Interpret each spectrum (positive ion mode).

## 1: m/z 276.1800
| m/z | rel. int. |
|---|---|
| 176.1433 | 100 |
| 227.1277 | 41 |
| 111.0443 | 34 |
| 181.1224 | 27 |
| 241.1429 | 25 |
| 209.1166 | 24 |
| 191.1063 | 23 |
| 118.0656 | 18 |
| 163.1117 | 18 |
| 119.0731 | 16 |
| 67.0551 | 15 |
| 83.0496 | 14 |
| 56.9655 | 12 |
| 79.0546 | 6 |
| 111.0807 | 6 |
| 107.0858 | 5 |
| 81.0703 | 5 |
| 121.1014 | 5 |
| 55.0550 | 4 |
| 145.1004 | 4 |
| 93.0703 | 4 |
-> Ion formula probably C13H26NO5+. A better scan would help confirm this. Retention time: 286 s.
Assigned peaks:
241.1429 C13H21O4+ (loss of H2O + NH3)
227.1277 C12H19O4+ (loss of CH7NO)
209.1166 C12H17O3+ (loss of CH9NO2)
191.1063 C12H15O2+ (loss of CH11NO3)
181.1224 C11H17O2+ (loss of C2H9NO3)
176.1433 C12H18N+
163.1117 C11H15O+
145.1004 C11H13+
121.1014 C9H13+
118.0656 C8H8N+
111.0807 C7H11O+
111.0443 C6H7O2+
107.0858 C8H11+
93.0703 C7H9+
83.0496 C5H7O+
81.0703 C6H9+
79.0546 C6H7+
67.0551 C5H7+
55.0550 C4H7+

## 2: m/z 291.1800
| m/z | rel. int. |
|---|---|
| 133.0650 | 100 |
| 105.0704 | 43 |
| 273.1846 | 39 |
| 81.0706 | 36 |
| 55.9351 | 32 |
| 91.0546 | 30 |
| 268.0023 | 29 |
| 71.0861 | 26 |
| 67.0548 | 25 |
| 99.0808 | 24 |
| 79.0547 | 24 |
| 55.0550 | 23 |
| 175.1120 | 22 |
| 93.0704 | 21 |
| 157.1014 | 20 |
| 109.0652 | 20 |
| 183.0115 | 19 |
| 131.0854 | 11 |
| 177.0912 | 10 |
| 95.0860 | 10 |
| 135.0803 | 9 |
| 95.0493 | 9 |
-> C14H27O6+; most likely C14H26O6 as [M+H]+. No structure assigned. A better scan would help confirm this. Retention time: 286 s.
Assigned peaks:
177.0912 C11H13O2+
175.1120 C12H15O+
157.1014 C12H13+
135.0803 C9H11O+
133.0650 C9H9O+
131.0854 C10H11+
109.0652 C7H9O+
105.0704 C8H9+
99.0808 C6H11O+
95.0860 C7H11+
95.0493 C6H7O+
93.0704 C7H9+
91.0546 C7H7+
81.0706 C6H9+
79.0547 C6H7+
71.0861 C5H11+
67.0548 C5H7+
55.0550 C4H7+
Chance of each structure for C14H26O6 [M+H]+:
6-[2-(2-butoxyethoxy)ethoxy]-6-oxohexanoic acid, CCCCOCCOCCOC(=O)CCCCC(=O)O, p=42%
something else, p=58%

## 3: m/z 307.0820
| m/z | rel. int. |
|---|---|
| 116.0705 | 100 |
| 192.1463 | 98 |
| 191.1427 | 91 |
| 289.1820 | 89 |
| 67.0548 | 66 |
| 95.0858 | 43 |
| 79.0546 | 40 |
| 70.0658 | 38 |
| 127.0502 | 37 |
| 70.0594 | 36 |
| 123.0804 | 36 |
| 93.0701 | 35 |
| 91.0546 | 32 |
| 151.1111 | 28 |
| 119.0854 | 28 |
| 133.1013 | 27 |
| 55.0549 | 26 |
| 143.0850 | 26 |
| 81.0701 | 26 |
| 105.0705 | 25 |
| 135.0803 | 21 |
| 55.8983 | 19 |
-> Ion formula probably C16H11N4O3+. The call may need more than this one scan. Retention time: 287 s.

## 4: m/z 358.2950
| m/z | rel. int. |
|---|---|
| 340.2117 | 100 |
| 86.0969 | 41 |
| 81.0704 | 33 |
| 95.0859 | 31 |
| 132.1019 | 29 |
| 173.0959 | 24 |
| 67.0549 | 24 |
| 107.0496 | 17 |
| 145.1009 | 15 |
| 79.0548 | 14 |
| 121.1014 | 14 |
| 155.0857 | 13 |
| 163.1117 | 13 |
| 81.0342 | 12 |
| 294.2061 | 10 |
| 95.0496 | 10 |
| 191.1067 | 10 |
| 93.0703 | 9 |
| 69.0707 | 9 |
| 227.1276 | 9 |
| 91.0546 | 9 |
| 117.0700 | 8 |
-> The ion is C20H40NO4+. A better scan would help confirm this. Retention time: 287 s.
Assigned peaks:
191.1067 C12H15O2+
173.0959 C12H13O+
163.1117 C11H15O+
155.0857 C12H11+
145.1009 C11H13+
132.1019 C6H14NO2+
121.1014 C9H13+
117.0700 C9H9+
107.0496 C7H7O+
95.0859 C7H11+
95.0496 C6H7O+
93.0703 C7H9+
91.0546 C7H7+
86.0969 C5H12N+
81.0704 C6H9+
81.0342 C5H5O+
79.0548 C6H7+
69.0707 C5H9+
67.0549 C5H7+

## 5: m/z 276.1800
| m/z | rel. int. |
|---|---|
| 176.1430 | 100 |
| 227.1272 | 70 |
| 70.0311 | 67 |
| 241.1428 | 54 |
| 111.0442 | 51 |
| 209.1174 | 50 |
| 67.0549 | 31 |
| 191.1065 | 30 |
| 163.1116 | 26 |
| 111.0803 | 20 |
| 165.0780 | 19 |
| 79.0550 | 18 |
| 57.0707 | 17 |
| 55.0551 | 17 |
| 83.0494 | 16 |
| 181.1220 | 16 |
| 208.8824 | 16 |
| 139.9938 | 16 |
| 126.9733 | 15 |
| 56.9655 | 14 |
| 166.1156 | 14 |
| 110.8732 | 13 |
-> Ion formula probably C13H26NO5+. Retention time: 287 s.
Assigned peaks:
241.1428 C13H21O4+ (loss of H2O + NH3)
227.1272 C12H19O4+ (loss of CH7NO)
209.1174 C12H17O3+ (loss of CH9NO2)
191.1065 C12H15O2+ (loss of CH11NO3)
181.1220 C11H17O2+ (loss of C2H9NO3)
176.1430 C12H18N+
163.1116 C11H15O+
111.0803 C7H11O+
111.0442 C6H7O2+
83.0494 C5H7O+
79.0550 C6H7+
67.0549 C5H7+
57.0707 C4H9+
55.0551 C4H7+

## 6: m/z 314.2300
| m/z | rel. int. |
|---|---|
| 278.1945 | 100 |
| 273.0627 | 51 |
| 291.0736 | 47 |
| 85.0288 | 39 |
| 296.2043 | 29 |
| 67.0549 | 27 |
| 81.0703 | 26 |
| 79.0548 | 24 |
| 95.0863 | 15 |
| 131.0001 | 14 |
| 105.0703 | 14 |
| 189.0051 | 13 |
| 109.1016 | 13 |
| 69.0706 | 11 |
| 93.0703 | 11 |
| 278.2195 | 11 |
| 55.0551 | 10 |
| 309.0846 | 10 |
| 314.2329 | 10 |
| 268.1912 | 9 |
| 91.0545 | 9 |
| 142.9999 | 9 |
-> Ion formula probably C17H32NO4+. A better scan would help confirm this. Some main peaks are unassigned, so the spectrum may be mixed. Retention time: 287 s.

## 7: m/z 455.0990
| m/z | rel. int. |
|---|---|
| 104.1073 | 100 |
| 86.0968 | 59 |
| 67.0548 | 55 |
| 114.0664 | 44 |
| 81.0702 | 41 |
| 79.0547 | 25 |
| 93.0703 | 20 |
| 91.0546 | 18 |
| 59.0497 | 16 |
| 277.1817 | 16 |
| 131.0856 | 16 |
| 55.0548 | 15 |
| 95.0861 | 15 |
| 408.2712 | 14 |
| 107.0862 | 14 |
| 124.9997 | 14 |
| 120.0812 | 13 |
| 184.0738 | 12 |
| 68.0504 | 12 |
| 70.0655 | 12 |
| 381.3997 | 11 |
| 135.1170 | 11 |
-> By mass alone: 135.1170 C10H15+, 131.0856 C10H11+, 120.0812 C8H10N+, 107.0862 C8H11+, 104.1073 C5H14NO+, 95.0861 C7H11+, 93.0703 C7H9+, 91.0546 C7H7+, 86.0968 C5H12N+, 81.0702 C6H9+, 79.0547 C6H7+, 70.0655 C4H8N+, 68.0504 C4H6N+, 67.0548 C5H7+, 59.0497 C3H7O+, 55.0548 C4H7+. Retention time: 288 s.

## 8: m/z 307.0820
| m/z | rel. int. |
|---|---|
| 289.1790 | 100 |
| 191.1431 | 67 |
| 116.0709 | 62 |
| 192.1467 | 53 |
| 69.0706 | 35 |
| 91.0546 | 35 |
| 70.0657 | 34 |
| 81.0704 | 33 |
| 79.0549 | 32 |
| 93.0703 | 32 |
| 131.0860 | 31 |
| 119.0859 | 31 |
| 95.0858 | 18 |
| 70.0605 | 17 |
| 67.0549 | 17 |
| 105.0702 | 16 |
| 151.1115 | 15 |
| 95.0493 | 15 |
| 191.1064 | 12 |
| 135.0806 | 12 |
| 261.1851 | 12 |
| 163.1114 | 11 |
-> By mass alone: 131.0860 C10H11+, 119.0859 C9H11+, 116.0709 C5H10NO2+, 105.0702 C8H9+, 95.0858 C7H11+, 93.0703 C7H9+, 91.0546 C7H7+, 81.0704 C6H9+, 79.0549 C6H7+, 70.0657 C4H8N+, 69.0706 C5H9+, 67.0549 C5H7+. Retention time: 288 s.

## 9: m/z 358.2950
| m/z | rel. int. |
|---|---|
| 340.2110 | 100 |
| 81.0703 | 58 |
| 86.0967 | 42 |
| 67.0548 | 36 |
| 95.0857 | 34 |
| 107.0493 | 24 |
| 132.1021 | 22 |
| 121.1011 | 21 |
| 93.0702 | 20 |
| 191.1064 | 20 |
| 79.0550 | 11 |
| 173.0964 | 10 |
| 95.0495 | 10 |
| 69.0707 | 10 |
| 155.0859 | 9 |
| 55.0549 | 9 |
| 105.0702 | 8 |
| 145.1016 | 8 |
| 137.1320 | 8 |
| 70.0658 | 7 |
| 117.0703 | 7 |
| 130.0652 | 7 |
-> The ion is C20H40NO4+. A better scan would help confirm this. Retention time: 288 s.
Assigned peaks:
191.1064 C12H15O2+
173.0964 C12H13O+
155.0859 C12H11+
145.1016 C11H13+
137.1320 C10H17+
132.1021 C6H14NO2+
130.0652 C9H8N+
121.1011 C9H13+
117.0703 C9H9+
107.0493 C7H7O+
105.0702 C8H9+
95.0857 C7H11+
95.0495 C6H7O+
93.0702 C7H9+
86.0967 C5H12N+
81.0703 C6H9+
79.0550 C6H7+
70.0658 C4H8N+
69.0707 C5H9+
67.0548 C5H7+
55.0549 C4H7+

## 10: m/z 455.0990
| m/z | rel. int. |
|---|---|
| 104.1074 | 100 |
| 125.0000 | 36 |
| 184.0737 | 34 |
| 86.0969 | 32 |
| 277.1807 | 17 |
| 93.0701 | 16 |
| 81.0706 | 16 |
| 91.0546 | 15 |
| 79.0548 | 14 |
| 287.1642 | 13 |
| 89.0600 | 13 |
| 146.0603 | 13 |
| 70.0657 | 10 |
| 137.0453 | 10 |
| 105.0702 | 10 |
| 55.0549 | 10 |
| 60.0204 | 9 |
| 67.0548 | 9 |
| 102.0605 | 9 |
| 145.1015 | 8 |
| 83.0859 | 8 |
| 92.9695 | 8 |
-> By mass alone: 145.1015 C11H13+, 105.0702 C8H9+, 104.1074 C5H14NO+, 93.0701 C7H9+, 91.0546 C7H7+, 89.0600 C4H9O2+, 86.0969 C5H12N+, 83.0859 C6H11+, 81.0706 C6H9+, 79.0548 C6H7+, 70.0657 C4H8N+, 67.0548 C5H7+, 55.0549 C4H7+. Retention time: 289 s.

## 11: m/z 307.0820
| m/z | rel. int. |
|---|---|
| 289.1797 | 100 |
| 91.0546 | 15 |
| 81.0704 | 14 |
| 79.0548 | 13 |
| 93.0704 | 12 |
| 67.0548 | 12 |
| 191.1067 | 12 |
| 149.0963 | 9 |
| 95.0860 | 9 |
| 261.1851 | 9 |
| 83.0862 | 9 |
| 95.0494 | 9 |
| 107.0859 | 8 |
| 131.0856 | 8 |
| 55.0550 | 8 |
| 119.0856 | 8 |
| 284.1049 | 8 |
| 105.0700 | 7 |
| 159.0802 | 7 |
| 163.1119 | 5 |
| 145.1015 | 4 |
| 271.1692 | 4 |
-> By mass alone: 119.0856 C9H11+, 107.0859 C8H11+, 105.0700 C8H9+, 95.0860 C7H11+, 93.0704 C7H9+, 91.0546 C7H7+, 83.0862 C6H11+, 81.0704 C6H9+, 79.0548 C6H7+, 67.0548 C5H7+, 55.0550 C4H7+. Retention time: 289 s.

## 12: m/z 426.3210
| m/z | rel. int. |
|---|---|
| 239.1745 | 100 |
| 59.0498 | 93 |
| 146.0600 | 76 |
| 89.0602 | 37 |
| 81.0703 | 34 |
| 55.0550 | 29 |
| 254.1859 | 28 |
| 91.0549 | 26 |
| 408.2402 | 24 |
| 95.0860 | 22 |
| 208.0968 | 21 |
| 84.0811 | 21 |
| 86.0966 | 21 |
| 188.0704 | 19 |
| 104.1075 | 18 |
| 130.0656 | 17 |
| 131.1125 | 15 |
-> Ion formula probably C24H44NO5+. A better scan would help confirm this. Retention time: 290 s.
Assigned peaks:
208.0968 C11H14NO3+
188.0704 C11H10NO2+
146.0600 C9H8NO+
130.0656 C9H8N+
104.1075 C5H14NO+
95.0860 C7H11+
91.0549 C7H7+
86.0966 C5H12N+
84.0811 C5H10N+
81.0703 C6H9+
59.0498 C3H7O+
55.0550 C4H7+
Chance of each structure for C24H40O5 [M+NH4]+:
Muricholic acid, CC(CCC(=O)O)C1CCC2C3C(O)C(O)C4CC(O)CCC4(C)C3CCC12C, p=10%
something else, p=90%

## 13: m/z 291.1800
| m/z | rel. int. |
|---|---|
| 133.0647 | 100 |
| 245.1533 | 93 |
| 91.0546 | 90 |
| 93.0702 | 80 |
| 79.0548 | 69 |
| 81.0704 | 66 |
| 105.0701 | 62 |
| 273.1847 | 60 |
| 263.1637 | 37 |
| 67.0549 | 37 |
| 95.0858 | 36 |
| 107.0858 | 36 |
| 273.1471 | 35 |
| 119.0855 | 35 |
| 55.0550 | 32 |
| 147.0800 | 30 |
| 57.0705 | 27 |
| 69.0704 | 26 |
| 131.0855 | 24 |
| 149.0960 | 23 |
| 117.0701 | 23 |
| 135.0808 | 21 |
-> C14H27O6+; most likely C14H26O6 as [M+H]+. No structure assigned. A better scan would help confirm this. Retention time: 290 s.
Assigned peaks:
149.0960 C10H13O+
147.0800 C10H11O+
135.0808 C9H11O+
133.0647 C9H9O+
131.0855 C10H11+
119.0855 C9H11+
117.0701 C9H9+
107.0858 C8H11+
105.0701 C8H9+
95.0858 C7H11+
93.0702 C7H9+
91.0546 C7H7+
81.0704 C6H9+
79.0548 C6H7+
69.0704 C5H9+
67.0549 C5H7+
57.0705 C4H9+
55.0550 C4H7+
Chance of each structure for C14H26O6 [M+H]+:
6-[2-(2-butoxyethoxy)ethoxy]-6-oxohexanoic acid, CCCCOCCOCCOC(=O)CCCCC(=O)O, p=42%
something else, p=58%

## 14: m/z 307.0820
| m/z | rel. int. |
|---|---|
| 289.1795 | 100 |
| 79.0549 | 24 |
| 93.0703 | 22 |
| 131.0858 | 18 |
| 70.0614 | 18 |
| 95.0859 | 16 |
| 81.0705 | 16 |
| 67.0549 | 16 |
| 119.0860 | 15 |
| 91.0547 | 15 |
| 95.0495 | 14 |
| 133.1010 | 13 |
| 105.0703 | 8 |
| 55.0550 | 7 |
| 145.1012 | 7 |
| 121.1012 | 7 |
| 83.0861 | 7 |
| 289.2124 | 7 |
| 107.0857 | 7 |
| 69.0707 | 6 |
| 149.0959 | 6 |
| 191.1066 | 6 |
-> Ion formula probably C15H15O7+. The call may need more than this one scan. Retention time: 291 s.
Assigned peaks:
191.1066 C12H15O2+
145.1012 C11H13+
131.0858 C10H11+
119.0860 C9H11+
107.0857 C8H11+
105.0703 C8H9+
95.0859 C7H11+
95.0495 C6H7O+
93.0703 C7H9+
91.0547 C7H7+
81.0705 C6H9+
79.0549 C6H7+
69.0707 C5H9+
67.0549 C5H7+
55.0550 C4H7+

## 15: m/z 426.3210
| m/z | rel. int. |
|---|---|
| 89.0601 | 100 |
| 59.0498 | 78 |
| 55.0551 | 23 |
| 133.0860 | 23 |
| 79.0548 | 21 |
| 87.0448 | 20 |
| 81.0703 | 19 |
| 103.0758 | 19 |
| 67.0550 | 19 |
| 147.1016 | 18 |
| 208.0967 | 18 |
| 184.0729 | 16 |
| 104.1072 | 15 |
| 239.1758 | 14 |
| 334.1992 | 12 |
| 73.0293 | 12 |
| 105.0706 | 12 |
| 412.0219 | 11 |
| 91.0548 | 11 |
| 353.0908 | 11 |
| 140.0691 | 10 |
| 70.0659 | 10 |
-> Ion formula probably C24H44NO5+. Retention time: 291 s.
Assigned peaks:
208.0967 C11H14NO3+
147.1016 C7H15O3+
105.0706 C8H9+
104.1072 C5H14NO+
103.0758 C5H11O2+
91.0548 C7H7+
87.0448 C4H7O2+
81.0703 C6H9+
79.0548 C6H7+
73.0293 C3H5O2+
70.0659 C4H8N+
67.0550 C5H7+
59.0498 C3H7O+
55.0551 C4H7+

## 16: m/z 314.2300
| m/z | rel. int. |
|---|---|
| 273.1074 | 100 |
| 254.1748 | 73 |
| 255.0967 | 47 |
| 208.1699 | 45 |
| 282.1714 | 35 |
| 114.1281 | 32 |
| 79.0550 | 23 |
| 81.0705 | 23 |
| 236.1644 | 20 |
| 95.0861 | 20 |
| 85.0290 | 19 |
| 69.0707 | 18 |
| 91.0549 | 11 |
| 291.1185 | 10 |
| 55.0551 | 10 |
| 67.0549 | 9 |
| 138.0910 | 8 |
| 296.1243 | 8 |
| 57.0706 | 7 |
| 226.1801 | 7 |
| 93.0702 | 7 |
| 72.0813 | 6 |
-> By mass alone: 114.1281 C7H16N+, 95.0861 C7H11+, 93.0702 C7H9+, 91.0549 C7H7+, 85.0290 C4H5O2+, 81.0705 C6H9+, 79.0550 C6H7+, 72.0813 C4H10N+, 69.0707 C5H9+, 67.0549 C5H7+, 57.0706 C4H9+, 55.0551 C4H7+. Retention time: 292 s.

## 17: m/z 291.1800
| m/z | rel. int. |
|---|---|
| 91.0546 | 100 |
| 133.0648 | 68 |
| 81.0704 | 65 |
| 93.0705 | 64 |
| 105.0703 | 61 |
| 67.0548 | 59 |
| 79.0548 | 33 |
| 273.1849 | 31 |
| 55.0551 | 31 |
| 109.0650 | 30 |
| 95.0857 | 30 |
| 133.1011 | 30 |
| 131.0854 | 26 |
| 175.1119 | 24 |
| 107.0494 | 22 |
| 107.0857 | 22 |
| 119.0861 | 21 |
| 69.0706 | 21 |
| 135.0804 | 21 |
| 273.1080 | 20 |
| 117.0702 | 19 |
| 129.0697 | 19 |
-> Ion formula probably C14H27O6+. Retention time: 292 s.
Assigned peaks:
175.1119 C12H15O+
135.0804 C9H11O+
133.1011 C10H13+
133.0648 C9H9O+
131.0854 C10H11+
129.0697 C10H9+
119.0861 C9H11+
117.0702 C9H9+
109.0650 C7H9O+
107.0857 C8H11+
107.0494 C7H7O+
105.0703 C8H9+
95.0857 C7H11+
93.0705 C7H9+
91.0546 C7H7+
81.0704 C6H9+
79.0548 C6H7+
69.0706 C5H9+
67.0548 C5H7+
55.0551 C4H7+

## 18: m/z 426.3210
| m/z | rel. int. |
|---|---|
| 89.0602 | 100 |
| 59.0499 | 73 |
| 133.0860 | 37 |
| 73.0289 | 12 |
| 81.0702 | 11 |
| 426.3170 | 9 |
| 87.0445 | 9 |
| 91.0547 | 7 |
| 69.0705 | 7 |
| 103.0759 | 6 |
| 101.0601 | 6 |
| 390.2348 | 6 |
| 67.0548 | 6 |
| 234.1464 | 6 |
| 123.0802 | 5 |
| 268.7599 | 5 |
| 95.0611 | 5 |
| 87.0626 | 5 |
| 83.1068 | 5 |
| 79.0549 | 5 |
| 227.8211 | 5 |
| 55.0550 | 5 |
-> Ion formula probably C24H44NO5+. Retention time: 293 s.
Assigned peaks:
123.0802 C8H11O+
103.0759 C5H11O2+
101.0601 C5H9O2+
91.0547 C7H7+
87.0445 C4H7O2+
81.0702 C6H9+
79.0549 C6H7+
73.0289 C3H5O2+
69.0705 C5H9+
67.0548 C5H7+
59.0499 C3H7O+
55.0550 C4H7+

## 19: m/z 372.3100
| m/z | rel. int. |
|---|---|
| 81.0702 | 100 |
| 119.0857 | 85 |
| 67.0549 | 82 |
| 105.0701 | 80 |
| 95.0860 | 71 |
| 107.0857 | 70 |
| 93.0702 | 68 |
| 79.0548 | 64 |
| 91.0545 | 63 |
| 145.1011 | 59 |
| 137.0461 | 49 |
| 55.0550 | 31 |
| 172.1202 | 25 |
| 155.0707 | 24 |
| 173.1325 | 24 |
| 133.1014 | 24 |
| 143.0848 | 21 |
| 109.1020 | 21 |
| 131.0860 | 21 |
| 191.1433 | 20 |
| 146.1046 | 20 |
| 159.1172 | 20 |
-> Ion formula probably C21H42NO4+. Retention time: 293 s.
Assigned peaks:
191.1433 C13H19O+
173.1325 C13H17+
159.1172 C12H15+
155.0707 C8H11O3+
145.1011 C11H13+
143.0848 C11H11+
133.1014 C10H13+
131.0860 C10H11+
119.0857 C9H11+
109.1020 C8H13+
107.0857 C8H11+
105.0701 C8H9+
95.0860 C7H11+
93.0702 C7H9+
91.0545 C7H7+
81.0702 C6H9+
79.0548 C6H7+
67.0549 C5H7+
55.0550 C4H7+

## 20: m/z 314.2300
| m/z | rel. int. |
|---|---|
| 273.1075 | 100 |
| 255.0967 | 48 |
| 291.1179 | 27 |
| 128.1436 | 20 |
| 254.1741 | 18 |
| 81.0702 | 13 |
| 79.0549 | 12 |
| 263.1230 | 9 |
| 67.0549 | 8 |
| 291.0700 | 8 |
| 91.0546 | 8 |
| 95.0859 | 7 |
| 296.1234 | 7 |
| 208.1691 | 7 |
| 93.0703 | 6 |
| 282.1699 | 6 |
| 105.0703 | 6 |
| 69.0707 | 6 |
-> Ion formula probably C17H32NO4+. A better scan would help confirm this. Some main peaks are unassigned, so the spectrum may be mixed. Retention time: 293 s.

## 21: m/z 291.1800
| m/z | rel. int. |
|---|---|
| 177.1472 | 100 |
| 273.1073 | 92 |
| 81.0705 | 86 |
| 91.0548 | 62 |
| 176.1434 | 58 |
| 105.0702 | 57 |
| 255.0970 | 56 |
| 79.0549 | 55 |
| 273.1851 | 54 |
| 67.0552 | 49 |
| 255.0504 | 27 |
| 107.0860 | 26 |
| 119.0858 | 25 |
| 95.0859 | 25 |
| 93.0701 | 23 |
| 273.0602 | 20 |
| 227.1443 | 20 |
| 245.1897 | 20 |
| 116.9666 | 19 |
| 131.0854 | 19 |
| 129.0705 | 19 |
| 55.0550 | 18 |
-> C14H27O6+; most likely C14H26O6 as [M+H]+. No structure assigned. A better scan would help confirm this. Retention time: 293 s.
Assigned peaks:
131.0854 C10H11+
129.0705 C10H9+
119.0858 C9H11+
107.0860 C8H11+
105.0702 C8H9+
95.0859 C7H11+
93.0701 C7H9+
91.0548 C7H7+
81.0705 C6H9+
79.0549 C6H7+
67.0552 C5H7+
55.0550 C4H7+
Chance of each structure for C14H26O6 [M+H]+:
6-[2-(2-butoxyethoxy)ethoxy]-6-oxohexanoic acid, CCCCOCCOCCOC(=O)CCCCC(=O)O, p=42%
something else, p=58%

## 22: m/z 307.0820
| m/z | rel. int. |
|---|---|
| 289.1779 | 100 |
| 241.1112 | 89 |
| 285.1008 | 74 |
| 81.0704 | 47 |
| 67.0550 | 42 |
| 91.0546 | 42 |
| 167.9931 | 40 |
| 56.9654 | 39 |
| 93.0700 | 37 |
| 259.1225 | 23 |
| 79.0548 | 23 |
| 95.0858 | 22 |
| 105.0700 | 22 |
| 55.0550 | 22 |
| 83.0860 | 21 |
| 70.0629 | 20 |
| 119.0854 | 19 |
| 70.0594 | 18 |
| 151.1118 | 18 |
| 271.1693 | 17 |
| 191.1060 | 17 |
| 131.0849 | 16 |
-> Ion formula probably C15H15O7+. The call may need more than this one scan. Retention time: 294 s.

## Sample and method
Species: Papio
Mass spectrometer: Q Exactive
Preparation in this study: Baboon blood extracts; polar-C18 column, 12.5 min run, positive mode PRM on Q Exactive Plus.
Material: blood
Method: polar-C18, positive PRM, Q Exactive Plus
Dataset: Massive UTEP BB Pos PRM 04192019
